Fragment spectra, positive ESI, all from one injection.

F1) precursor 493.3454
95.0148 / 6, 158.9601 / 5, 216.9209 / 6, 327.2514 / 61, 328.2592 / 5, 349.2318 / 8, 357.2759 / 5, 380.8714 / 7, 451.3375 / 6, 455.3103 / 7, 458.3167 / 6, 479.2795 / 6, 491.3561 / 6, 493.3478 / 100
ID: Ion formula probably C27H50NaO6+. Eluted at 9.2 min.
Peak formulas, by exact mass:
- 493.3478: C27H50NaO6+ precursor
- 451.3375: C25H48NaO5+
- 349.2318: C19H34NaO4+

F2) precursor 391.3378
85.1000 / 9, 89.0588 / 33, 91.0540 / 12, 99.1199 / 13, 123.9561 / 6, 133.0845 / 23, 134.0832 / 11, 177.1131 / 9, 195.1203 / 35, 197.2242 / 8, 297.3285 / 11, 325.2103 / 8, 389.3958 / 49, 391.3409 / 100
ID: Ion formula probably C22H47O5+. This scan alone may not settle the call. Estimated probability 0.74. Eluted at 7.5 min.
Peak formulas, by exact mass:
- 391.3409: C22H47O5+ precursor
- 197.2242: C14H29+
- 195.1203: C8H19O5+
- 91.0540: C7H7+
- 85.1000: C6H13+
Chance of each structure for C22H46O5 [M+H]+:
- 2-[2-[2-(2-tetradecoxyethoxy)ethoxy]ethoxy]ethanol, CCCCCCCCCCCCCCOCCOCCOCCOCCO, p=0.23
- 2-[2-[2-(2-tetradecan-6-yloxyethoxy)ethoxy]ethoxy]ethanol, CCCCCCCCC(CCCCC)OCCOCCOCCOCCO, p=0.04
- 1-[2-[2-[2-(2-hexoxyethoxy)ethoxy]ethoxy]ethoxy]octane, CCCCCCCCOCCOCCOCCOCCOCCCCCC, p=0.04
- 1-[2-[2-[2-(2-heptoxyethoxy)ethoxy]ethoxy]ethoxy]heptane, CCCCCCCOCCOCCOCCOCCOCCCCCCC, p=0.03
- 2-[2-[2-(2-tetradecan-7-yloxyethoxy)ethoxy]ethoxy]ethanol, CCCCCCCC(CCCCCC)OCCOCCOCCOCCO, p=0.03
- something else, p=0.63

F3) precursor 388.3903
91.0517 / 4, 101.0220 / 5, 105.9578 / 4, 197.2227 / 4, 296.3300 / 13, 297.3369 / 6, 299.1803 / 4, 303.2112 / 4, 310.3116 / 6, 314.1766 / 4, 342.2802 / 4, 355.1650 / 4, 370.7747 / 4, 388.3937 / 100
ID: Tentatively N-Benzyldimethylstearyl ammonium, CCCCCCCCCCCCCCCCCC[N+](C)(C)Cc1ccccc1 or a related isomer (C27H50N, [M]+). Eluted at 7.5 min.

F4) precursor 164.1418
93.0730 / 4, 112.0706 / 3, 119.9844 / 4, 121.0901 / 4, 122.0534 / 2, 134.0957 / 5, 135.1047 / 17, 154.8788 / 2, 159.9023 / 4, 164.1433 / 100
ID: Ion C11H18N+, likely [M+H]+ of C11H17N; structure open. Estimated probability 0.76. Eluted at 9.8 min.
Peak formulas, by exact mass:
- 164.1433: C11H18N+ precursor
- 134.0957: C9H12N+

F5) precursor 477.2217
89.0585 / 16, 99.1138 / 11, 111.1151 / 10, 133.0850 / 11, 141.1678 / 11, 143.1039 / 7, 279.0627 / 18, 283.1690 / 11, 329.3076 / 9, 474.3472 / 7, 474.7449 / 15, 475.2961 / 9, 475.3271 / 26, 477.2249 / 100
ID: Ion formula probably C27H34NaO6+. The call may need more than this one scan. Eluted at 7.4 min.

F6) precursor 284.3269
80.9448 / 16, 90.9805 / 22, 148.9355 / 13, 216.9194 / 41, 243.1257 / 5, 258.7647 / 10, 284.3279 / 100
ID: Reads as inorganic or metal-containing ion. This scan alone may not settle the call. Estimated probability 0.78. Eluted at 9.8 min.

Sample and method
Organism or sample type: Homo sapiens
MS platform: maXis
Extract: ethanol-water (1:1)
Method: maXis Impact, ESI positive
Material: hand skin swab
Time: 4 months after first collection (Time2)
Project: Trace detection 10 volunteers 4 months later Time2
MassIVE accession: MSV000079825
